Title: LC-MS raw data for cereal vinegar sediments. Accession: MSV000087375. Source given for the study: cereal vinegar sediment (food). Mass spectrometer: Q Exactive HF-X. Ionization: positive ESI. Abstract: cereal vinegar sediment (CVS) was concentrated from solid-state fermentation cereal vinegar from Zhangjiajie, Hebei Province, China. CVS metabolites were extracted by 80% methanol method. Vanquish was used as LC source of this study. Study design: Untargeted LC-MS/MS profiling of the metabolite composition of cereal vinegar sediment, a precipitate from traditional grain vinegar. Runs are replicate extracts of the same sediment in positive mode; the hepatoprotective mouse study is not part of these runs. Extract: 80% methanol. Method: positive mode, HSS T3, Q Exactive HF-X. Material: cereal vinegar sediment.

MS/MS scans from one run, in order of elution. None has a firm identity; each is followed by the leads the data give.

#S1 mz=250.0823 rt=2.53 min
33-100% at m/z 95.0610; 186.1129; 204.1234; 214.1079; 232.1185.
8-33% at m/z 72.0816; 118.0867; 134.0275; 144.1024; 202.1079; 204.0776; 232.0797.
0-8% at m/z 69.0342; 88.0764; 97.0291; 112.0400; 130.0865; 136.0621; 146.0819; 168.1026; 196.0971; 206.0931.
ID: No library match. No confident formula. Losses from the precursor: HCl to 214.1079, CH2O2 to 204.0776. By mass alone: 130.0865 C6H12NO2+, 97.0291 C5H5O2+, 95.0610 C5H7N2+, 88.0764 C4H10NO+, 72.0816 C4H10N+.

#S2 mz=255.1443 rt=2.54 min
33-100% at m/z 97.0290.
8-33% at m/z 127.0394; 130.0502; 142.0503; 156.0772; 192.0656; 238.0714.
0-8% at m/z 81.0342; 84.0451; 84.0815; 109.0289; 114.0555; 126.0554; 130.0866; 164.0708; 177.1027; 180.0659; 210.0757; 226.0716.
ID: C11H19N4O3+; most likely C11H18N4O3 as [M+H]+. No structure assigned. Class: Carboxylic acids and derivatives. Confidence 0.83.
Peaks:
84.0451 C4H6NO+
84.0815 C5H10N+
97.0290 C5H5O2+
109.0289 C6H5O2+
114.0555 C5H8NO2+
126.0554 C6H8NO2+
127.0394 C6H7O3+
130.0502 C5H8NO3+
130.0866 C6H12NO2+
142.0503 C6H8NO3+
156.0772 C6H10N3O2+ (loss of C5H9NO)
180.0659 C9H10NO3+ (loss of C2H9N3)

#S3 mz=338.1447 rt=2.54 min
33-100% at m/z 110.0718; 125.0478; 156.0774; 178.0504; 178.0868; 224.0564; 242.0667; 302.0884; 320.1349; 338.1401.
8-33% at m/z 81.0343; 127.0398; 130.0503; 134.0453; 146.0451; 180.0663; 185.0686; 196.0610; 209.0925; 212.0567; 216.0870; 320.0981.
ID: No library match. No confident formula. Losses from the precursor: H2O to 320.1349. By mass alone: 156.0774 C6H10N3O2+, 130.0503 C5H8NO3+, 127.0398 C6H7O3+, 110.0718 C5H8N3+, 81.0343 C5H5O+. Often a marker: 110.0718 (histidine immonium); isomers are possible.

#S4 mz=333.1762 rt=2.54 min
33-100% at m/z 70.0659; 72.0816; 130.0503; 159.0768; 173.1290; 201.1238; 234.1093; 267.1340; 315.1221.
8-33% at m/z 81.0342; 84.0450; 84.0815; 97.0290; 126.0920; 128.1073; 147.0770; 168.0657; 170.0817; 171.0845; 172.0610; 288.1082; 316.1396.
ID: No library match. Tentative formulas, best first: C13H25N4O6+ (score 0.08, explains 86%). By mass alone: 173.1290 C8H17N2O2+, 170.0817 C8H12NO3+, 159.0768 C6H11N2O3+, 147.0770 C5H11N2O3+, 130.0503 C5H8NO3+, 128.1073 C7H14NO+, 126.0920 C7H12NO+, 97.0290 C5H5O2+, 84.0815 C5H10N+, 84.0450 C4H6NO+, 81.0342 C5H5O+, 72.0816 C4H10N+, 70.0659 C4H8N+. Often a marker: 84.0815 (lysine or pipecolate immonium), 84.0450 (glutamate or glutamine fragment), 70.0659 (proline immonium); isomers are possible.

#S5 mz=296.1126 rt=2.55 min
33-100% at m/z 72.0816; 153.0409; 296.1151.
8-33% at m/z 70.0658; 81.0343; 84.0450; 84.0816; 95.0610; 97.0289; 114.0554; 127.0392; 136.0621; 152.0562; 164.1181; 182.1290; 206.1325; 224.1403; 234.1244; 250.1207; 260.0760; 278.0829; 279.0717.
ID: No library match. No confident formula. By mass alone: 136.0621 C5H6N5+, 127.0392 C6H7O3+, 114.0554 C5H8NO2+, 97.0289 C5H5O2+, 95.0610 C5H7N2+, 84.0816 C5H10N+, 84.0450 C4H6NO+, 81.0343 C5H5O+, 72.0816 C4H10N+, 70.0658 C4H8N+. Often a marker: 136.0621 (protonated adenine), 84.0816 (lysine or pipecolate immonium), 84.0450 (glutamate or glutamine fragment); isomers are possible.

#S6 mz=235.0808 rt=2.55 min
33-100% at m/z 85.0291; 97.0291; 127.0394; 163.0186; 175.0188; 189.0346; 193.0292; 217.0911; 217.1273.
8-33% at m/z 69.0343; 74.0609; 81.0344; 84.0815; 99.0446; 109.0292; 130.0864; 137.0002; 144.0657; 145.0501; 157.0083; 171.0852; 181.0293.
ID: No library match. No confident formula. By mass alone: 145.0501 C6H9O4+, 144.0657 C6H10NO3+, 130.0864 C6H12NO2+, 127.0394 C6H7O3+, 109.0292 C6H5O2+, 99.0446 C5H7O2+, 97.0291 C5H5O2+, 85.0291 C4H5O2+, 84.0815 C5H10N+, 81.0344 C5H5O+, 74.0609 C3H8NO+, 69.0343 C4H5O+. Often a marker: 84.0815 (lysine or pipecolate immonium); isomers are possible.

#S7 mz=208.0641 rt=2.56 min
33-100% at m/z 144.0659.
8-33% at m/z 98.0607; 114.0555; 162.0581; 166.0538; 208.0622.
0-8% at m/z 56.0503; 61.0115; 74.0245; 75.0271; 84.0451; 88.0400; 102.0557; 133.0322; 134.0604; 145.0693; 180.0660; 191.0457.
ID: C7H14NO4S+; most likely C7H13NO4S as [M+H]+. No structure assigned. Class: Carboxylic acids and derivatives. A better scan would help confirm this. Confidence 0.83.
Peaks:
56.0503 C3H6N+
74.0245 C2H4NO2+
84.0451 C4H6NO+
88.0400 C3H6NO2+
98.0607 C5H8NO+
114.0555 C5H8NO2+ (loss of C2H6O2S)
133.0322 C5H9O2S+ (loss of C2H5NO2)
144.0659 C6H10NO3+ (loss of CH4OS)
162.0581 C6H12NO2S+ (loss of CH2O2)
166.0538 C5H12NO3S+ (loss of C2H2O)
Candidates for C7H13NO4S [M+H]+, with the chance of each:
N-Acetylmethionine sulfoxide, CC(=O)NC(CCS(C)=O)C(=O)O 0.19
not listed 0.81

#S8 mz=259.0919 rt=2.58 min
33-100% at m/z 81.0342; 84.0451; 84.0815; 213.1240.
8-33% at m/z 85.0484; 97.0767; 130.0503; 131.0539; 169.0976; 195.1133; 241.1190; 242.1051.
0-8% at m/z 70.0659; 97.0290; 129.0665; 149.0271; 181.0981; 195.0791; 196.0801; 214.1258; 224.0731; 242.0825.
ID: C10H15N2O6+; most likely C10H14N2O6 as [M+H]+. No structure assigned. Class: Carboxylic acids and derivatives. Confidence 0.84.
Peaks:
81.0342 C5H5O+
84.0451 C4H6NO+
84.0815 C5H10N+
97.0290 C5H5O2+
97.0767 C5H9N2+
130.0503 C5H8NO3+
169.0976 C8H13N2O2+ (loss of C2H2O4)
181.0981 C9H13N2O2+ (loss of CH2O4)

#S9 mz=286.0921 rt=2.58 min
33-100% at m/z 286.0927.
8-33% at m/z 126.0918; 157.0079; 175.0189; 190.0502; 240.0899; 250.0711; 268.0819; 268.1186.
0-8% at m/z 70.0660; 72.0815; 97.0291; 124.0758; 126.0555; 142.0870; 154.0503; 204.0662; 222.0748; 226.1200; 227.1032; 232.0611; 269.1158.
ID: Ion formula probably C12H16NO7+. Confidence 0.56.
Peaks:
70.0660 C4H8N+
72.0815 C4H10N+
97.0291 C5H5O2+
124.0758 C7H10NO+
126.0555 C6H8NO2+
126.0918 C7H12NO+
142.0870 C7H12NO2+
154.0503 C7H8NO3+
190.0502 C10H8NO3+ (loss of C2H8O4)
204.0662 C11H10NO3+ (loss of CH6O4)
232.0611 C12H10NO4+ (loss of 3 H2O)
268.0819 C12H14NO6+ (loss of H2O)
286.0927 precursor

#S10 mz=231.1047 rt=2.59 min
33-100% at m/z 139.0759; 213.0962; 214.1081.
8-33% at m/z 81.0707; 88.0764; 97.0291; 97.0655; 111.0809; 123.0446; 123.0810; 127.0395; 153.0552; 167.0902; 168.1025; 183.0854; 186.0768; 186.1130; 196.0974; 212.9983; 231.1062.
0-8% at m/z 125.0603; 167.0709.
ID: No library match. No confident formula. Losses from the precursor: H2O to 213.0962, CH2O2 + H2O to 167.0902. By mass alone: 127.0395 C6H7O3+, 125.0603 C7H9O2+, 123.0810 C8H11O+, 111.0809 C7H11O+, 97.0655 C6H9O+, 97.0291 C5H5O2+, 81.0707 C6H9+.

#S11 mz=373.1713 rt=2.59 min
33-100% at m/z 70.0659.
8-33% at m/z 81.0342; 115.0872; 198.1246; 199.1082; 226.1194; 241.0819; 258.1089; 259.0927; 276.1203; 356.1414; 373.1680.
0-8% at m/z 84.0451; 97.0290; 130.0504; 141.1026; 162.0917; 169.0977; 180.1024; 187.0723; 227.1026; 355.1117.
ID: Tentatively Pro-Gln-Glu, NC(=O)CCC(NC(=O)C1CCCN1)C(=O)NC(CCC(=O)O)C(=O)O or a related isomer (C15H24N4O7, [M+H]+). Confidence 0.50.
Peaks:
70.0659 C4H8N+
81.0342 C5H5O+
84.0451 C4H6NO+
97.0290 C5H5O2+
115.0872 C5H11N2O+
130.0504 C5H8NO3+
141.1026 C7H13N2O+
162.0917 C10H12NO+
169.0977 C8H13N2O2+
180.1024 C10H14NO2+
187.0723 C7H11N2O4+
198.1246 C9H16N3O2+
199.1082 C9H15N2O3+
226.1194 C10H16N3O3+
258.1089 C10H16N3O5+
259.0927 C10H15N2O6+
276.1203 C10H18N3O6+ (loss of C5H7NO)

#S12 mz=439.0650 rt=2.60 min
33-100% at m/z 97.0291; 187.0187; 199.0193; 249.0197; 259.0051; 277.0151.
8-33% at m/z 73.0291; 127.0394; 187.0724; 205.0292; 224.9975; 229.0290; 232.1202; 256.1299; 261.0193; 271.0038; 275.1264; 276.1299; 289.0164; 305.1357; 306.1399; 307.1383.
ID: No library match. No confident formula. By mass alone: 127.0394 C6H7O3+, 97.0291 C5H5O2+, 73.0291 C3H5O2+.

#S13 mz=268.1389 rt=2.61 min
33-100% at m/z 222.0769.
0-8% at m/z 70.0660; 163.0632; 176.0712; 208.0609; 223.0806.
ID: The ion is C10H22NO7+. This ion alone may not settle the call. Some main peaks are unassigned, so the spectrum may be mixed.

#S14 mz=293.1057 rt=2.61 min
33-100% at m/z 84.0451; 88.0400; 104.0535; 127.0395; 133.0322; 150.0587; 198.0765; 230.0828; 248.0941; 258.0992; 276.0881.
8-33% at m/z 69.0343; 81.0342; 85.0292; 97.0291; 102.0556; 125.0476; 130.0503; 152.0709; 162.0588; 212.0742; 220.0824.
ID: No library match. No confident formula. By mass alone: 152.0709 C8H10NO2+, 127.0395 C6H7O3+, 102.0556 C4H8NO2+, 97.0291 C5H5O2+, 88.0400 C3H6NO2+, 85.0292 C4H5O2+, 84.0451 C4H6NO+, 81.0342 C5H5O+, 69.0343 C4H5O+. Often a marker: 84.0451 (glutamate or glutamine fragment); isomers are possible.

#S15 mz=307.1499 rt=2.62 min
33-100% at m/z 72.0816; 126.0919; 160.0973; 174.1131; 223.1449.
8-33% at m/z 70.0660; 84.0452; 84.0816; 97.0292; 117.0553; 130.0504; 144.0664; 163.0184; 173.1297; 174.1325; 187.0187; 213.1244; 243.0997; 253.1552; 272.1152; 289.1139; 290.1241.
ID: Ion formula probably C12H23N2O7+. Confidence 0.72.
Peaks:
70.0660 C4H8N+
72.0816 C4H10N+
84.0452 C4H6NO+
84.0816 C5H10N+
97.0292 C5H5O2+
117.0553 C5H9O3+
126.0919 C7H12NO+
130.0504 C5H8NO3+
144.0664 C6H10NO3+
160.0973 C7H14NO3+
173.1297 C8H17N2O2+
174.1131 C8H16NO3+
213.1244 C10H17N2O3+ (loss of C2H6O4)
243.0997 C10H15N2O5+ (loss of C2H8O2)
290.1241 C12H20NO7+ (loss of NH3)

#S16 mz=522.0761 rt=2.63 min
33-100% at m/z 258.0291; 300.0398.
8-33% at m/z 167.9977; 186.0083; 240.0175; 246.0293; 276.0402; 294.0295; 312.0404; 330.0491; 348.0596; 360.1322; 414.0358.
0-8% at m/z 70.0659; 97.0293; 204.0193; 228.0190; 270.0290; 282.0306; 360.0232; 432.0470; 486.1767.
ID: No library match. No confident formula. By mass alone: 97.0293 C5H5O2+, 70.0659 C4H8N+.

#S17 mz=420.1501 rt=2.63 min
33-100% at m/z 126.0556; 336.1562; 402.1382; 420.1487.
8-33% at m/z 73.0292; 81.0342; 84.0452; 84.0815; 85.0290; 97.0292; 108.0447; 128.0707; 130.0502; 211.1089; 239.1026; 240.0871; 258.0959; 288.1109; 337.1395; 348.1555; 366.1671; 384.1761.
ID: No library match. No confident formula. Losses from the precursor: HCl to 384.1761, C6H12O6 to 240.0871. By mass alone: 130.0502 C5H8NO3+, 128.0707 C6H10NO2+, 126.0556 C6H8NO2+, 108.0447 C6H6NO+, 97.0292 C5H5O2+, 85.0290 C4H5O2+, 84.0815 C5H10N+, 84.0452 C4H6NO+, 81.0342 C5H5O+, 73.0292 C3H5O2+.

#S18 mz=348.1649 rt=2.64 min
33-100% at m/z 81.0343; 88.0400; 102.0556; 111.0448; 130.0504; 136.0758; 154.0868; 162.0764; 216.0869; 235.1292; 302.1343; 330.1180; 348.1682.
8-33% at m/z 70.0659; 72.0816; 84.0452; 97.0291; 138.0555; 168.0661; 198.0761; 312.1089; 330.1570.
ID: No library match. No confident formula. Losses from the precursor: H2O to 330.1570. By mass alone: 168.0661 C8H10NO3+, 154.0868 C8H12NO2+, 138.0555 C7H8NO2+, 130.0504 C5H8NO3+, 111.0448 C6H7O2+, 102.0556 C4H8NO2+, 97.0291 C5H5O2+, 88.0400 C3H6NO2+, 84.0452 C4H6NO+, 81.0343 C5H5O+, 72.0816 C4H10N+, 70.0659 C4H8N+. Often a marker: 84.0452 (glutamate or glutamine fragment), 70.0659 (proline immonium); isomers are possible.

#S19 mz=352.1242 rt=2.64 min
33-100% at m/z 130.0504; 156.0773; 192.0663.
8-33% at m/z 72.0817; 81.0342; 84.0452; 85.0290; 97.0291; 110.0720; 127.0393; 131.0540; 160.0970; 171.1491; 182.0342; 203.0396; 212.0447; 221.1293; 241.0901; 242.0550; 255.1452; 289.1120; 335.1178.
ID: The ion is C13H22NO10+. A better scan would help confirm this.

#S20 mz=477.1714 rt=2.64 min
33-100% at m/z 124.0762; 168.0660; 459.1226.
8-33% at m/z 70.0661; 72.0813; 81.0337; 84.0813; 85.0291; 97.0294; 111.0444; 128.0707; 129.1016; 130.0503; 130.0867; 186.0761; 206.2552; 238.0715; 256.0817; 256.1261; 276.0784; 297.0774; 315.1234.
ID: Ion formula probably C19H29N2O12+. This ion alone may not settle the call. Confidence 0.68.
Peaks:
70.0661 C4H8N+
72.0813 C4H10N+
81.0337 C5H5O+
84.0813 C5H10N+
85.0291 C4H5O2+
97.0294 C5H5O2+
111.0444 C6H7O2+
124.0762 C7H10NO+
128.0707 C6H10NO2+
130.0503 C5H8NO3+
130.0867 C6H12NO2+
168.0660 C8H10NO3+
186.0761 C8H12NO4+
238.0715 C11H12NO5+
297.0774 C17H13O5+
315.1234 C18H19O5+

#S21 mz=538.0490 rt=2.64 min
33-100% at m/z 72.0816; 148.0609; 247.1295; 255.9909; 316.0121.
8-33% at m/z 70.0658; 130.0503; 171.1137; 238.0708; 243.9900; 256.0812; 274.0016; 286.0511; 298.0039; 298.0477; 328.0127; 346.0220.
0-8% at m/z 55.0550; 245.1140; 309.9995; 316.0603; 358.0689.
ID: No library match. No confident formula. By mass alone: 171.1137 C8H15N2O2+, 148.0609 C5H10NO4+, 130.0503 C5H8NO3+, 72.0816 C4H10N+, 70.0658 C4H8N+, 55.0550 C4H7+.

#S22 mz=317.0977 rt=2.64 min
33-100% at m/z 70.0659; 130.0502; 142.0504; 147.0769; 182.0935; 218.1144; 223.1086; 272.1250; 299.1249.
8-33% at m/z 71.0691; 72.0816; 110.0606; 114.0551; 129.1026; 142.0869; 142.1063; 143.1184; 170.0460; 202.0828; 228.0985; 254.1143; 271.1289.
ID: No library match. No confident formula. By mass alone: 170.0460 C7H8NO4+, 147.0769 C5H11N2O3+, 143.1184 C7H15N2O+, 142.0869 C7H12NO2+, 142.0504 C6H8NO3+, 130.0502 C5H8NO3+, 129.1026 C6H13N2O+, 114.0551 C5H8NO2+, 110.0606 C6H8NO+, 72.0816 C4H10N+, 70.0659 C4H8N+. Often a marker: 70.0659 (proline immonium); isomers are possible.
